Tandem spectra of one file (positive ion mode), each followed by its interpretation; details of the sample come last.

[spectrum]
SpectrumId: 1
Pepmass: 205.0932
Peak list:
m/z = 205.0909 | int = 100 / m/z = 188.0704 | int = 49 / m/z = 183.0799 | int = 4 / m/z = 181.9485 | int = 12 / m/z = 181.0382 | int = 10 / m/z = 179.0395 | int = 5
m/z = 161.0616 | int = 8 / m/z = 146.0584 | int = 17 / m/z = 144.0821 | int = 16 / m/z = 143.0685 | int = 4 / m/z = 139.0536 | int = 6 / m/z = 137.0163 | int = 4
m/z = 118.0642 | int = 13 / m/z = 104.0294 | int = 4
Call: No annotation. Elutes at 0.7 min.

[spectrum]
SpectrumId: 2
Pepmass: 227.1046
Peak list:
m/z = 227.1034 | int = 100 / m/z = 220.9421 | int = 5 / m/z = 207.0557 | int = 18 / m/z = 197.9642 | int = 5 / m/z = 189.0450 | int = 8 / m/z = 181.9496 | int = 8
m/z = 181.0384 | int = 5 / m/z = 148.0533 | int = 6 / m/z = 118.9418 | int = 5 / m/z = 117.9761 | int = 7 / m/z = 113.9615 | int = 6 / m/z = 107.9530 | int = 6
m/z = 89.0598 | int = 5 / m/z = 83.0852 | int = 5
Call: By mass alone: 89.0598 C4H9O2+, 83.0852 C6H11+. Elutes at 0.8 min.

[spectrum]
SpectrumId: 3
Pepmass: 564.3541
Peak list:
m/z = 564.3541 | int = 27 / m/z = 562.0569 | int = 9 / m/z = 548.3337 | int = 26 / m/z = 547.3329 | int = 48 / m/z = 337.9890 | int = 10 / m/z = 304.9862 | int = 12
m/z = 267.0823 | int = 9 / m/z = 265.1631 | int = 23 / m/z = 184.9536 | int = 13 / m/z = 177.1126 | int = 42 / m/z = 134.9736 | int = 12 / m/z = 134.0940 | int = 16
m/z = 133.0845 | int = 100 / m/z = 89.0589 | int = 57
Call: By mass alone: 89.0589 C4H9O2+. Elutes at 1.4 min.

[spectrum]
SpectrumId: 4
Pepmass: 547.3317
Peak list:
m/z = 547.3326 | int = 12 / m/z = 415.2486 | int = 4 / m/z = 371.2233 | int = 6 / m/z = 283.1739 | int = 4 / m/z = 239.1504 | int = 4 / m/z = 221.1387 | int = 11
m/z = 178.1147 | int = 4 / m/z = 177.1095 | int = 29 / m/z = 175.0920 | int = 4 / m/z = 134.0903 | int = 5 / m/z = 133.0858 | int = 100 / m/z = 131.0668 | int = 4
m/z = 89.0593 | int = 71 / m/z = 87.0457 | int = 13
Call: Likely dodecaethylene glycol, OCCOCCOCCOCCOCCOCCOCCOCCOCCOCCOCCOCCO (C24H50O13, [M+H]+). This scan alone may not settle the call. Elutes at 1.8 min.
Fragment ions: 89.0593: C4H9O2+; 133.0858: C6H13O3+; 221.1387: C10H21O5+; 283.1739: C12H27O7+; 547.3326: C24H51O13+ (precursor)
Chance of each structure for C24H50O13 [M+H]+: dodecaethylene glycol, OCCOCCOCCOCCOCCOCCOCCOCCOCCOCCOCCOCCO, p=0.78; something else, p=0.22

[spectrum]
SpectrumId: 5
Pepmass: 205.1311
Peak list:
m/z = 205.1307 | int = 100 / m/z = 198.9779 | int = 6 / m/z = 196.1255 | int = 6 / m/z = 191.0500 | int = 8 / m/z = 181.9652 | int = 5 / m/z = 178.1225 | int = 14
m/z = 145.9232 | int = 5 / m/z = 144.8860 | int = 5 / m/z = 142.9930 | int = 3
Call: Ion formula probably C10H18N2NaO+. This scan alone may not settle the call. Elutes at 2.0 min.

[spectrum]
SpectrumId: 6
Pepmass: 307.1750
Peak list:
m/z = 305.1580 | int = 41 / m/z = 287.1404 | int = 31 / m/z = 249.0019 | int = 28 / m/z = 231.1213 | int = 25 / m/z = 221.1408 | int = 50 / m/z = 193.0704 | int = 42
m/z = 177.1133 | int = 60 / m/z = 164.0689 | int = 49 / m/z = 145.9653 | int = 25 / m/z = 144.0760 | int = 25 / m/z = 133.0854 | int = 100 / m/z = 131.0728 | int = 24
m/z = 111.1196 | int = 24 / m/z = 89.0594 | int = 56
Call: By mass alone: 89.0594 C4H9O2+. Elutes at 2.3 min.

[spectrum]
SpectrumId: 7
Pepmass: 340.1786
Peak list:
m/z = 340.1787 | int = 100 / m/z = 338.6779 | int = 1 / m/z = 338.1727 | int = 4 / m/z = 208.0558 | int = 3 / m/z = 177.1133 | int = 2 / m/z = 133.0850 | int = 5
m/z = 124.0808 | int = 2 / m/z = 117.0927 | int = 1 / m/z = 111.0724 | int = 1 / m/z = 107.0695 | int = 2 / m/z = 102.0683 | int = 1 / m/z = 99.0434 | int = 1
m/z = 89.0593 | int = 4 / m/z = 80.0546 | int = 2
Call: By mass alone: 107.0695 C4H11O3+, 89.0593 C4H9O2+. Elutes at 2.3 min.

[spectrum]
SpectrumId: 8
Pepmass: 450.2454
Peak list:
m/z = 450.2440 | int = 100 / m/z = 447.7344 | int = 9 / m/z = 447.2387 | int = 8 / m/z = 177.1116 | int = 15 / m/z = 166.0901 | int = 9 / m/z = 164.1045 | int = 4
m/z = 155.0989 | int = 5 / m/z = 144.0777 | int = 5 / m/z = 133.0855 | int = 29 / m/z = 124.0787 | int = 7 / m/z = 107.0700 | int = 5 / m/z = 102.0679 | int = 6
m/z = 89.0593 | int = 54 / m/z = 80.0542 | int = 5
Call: By mass alone: 107.0700 C4H11O3+, 89.0593 C4H9O2+. Elutes at 2.5 min.

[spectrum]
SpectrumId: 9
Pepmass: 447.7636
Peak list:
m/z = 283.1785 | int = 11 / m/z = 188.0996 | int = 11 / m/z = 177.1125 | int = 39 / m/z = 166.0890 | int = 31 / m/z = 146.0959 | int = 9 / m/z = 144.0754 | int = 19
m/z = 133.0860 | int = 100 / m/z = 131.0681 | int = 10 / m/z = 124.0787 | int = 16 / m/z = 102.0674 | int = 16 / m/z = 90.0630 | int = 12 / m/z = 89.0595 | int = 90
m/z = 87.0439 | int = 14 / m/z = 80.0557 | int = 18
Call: By mass alone: 146.0959 C10H12N+, 144.0754 C5H10N3O2+, 133.0860 C6H13O3+, 89.0595 C4H9O2+, 87.0439 C4H7O2+. Elutes at 2.5 min.

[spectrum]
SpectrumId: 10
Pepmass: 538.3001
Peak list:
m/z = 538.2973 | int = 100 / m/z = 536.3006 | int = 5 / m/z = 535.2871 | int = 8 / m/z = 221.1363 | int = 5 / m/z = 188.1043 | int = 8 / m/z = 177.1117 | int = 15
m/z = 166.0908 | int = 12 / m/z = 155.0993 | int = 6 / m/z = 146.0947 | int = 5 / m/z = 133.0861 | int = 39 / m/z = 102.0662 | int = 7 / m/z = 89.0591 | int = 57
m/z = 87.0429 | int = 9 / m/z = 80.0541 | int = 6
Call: By mass alone: 133.0861 C6H13O3+, 89.0591 C4H9O2+, 87.0429 C4H7O2+. Elutes at 2.6 min.

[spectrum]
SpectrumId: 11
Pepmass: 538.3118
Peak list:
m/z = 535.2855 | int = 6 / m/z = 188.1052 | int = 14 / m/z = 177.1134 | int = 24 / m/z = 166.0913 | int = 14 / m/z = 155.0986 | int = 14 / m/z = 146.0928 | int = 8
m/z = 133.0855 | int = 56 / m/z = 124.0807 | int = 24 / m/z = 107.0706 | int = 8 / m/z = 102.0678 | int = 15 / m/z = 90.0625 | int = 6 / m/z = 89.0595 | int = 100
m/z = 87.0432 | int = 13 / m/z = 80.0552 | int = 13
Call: By mass alone: 107.0706 C4H11O3+, 89.0595 C4H9O2+, 87.0432 C4H7O2+. Elutes at 2.6 min.

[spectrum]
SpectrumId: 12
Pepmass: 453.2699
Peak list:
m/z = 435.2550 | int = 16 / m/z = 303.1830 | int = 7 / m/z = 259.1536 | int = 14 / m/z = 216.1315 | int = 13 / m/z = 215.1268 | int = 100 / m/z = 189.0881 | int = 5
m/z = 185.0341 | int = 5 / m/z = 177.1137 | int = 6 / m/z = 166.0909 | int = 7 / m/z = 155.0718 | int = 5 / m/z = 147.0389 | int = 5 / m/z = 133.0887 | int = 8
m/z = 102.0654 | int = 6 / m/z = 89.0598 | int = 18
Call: Ion formula probably C21H41O10+. This scan alone may not settle the call. Elutes at 2.8 min.
Fragment ions: 89.0598: C4H9O2+; 215.1268: C11H19O4+; 259.1536: C13H23O5+; 435.2550: C21H39O9+ (loss of H2O)
Chance of each structure for C21H40O10 [M+H]+: C#CCOCCOCCOCCOCCOCCOCCOCCOCCOCCO, p=0.24; something else, p=0.76

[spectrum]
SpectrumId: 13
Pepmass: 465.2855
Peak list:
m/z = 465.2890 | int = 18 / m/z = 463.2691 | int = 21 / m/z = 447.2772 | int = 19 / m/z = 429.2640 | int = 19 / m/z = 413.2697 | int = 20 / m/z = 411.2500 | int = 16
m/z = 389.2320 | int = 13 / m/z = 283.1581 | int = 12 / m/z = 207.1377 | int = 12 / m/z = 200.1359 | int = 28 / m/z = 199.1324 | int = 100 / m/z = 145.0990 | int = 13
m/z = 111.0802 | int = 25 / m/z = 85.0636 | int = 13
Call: Ion formula probably C26H41O7+. Elutes at 2.8 min.
Fragment ions: 85.0636: C5H9O+; 111.0802: C7H11O+; 199.1324: C11H19O3+; 207.1377: C13H19O2+; 389.2320: C23H33O5+ (loss of C3H8O2); 411.2500: C26H35O4+ (loss of 3 H2O); 429.2640: C26H37O5+ (loss of 2 H2O)

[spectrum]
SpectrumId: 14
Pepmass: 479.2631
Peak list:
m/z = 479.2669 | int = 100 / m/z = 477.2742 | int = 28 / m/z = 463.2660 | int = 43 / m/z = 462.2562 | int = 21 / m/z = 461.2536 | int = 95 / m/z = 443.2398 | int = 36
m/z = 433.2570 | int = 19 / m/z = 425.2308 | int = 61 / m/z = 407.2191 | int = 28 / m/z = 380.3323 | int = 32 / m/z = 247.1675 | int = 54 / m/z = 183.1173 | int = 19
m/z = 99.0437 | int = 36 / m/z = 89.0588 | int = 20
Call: Candidate ion formulas, none certain: C27H35N4O4+, score 0.13. Precursor loses 2 H2O to 443.2398, CH2O2 to 433.2570, 3 H2O to 425.2308. By mass alone: 89.0588 C4H9O2+. Elutes at 2.8 min.

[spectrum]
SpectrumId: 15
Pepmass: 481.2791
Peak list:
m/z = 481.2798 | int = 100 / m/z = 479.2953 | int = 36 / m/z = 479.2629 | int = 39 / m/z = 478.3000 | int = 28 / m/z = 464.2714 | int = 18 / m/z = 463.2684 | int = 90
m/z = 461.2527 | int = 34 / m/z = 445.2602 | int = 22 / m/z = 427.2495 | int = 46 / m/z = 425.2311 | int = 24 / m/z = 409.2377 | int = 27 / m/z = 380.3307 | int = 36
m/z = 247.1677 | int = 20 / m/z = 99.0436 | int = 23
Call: Ion formula probably C26H41O8+. This scan alone may not settle the call. Elutes at 2.9 min.

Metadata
Source: Homo sapiens
Instrument: maXis
Preparation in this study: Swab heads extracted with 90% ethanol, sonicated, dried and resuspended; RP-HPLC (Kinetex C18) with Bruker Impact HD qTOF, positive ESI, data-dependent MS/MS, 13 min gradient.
Run details: method: RP C18 LC-MS/MS positive, maXis qTOF; material: feces (swab extract); extract: 90% ethanol
Project: AMG 500 antibiotics 09222016
Tags: Fecal, American Gut, antibiotic
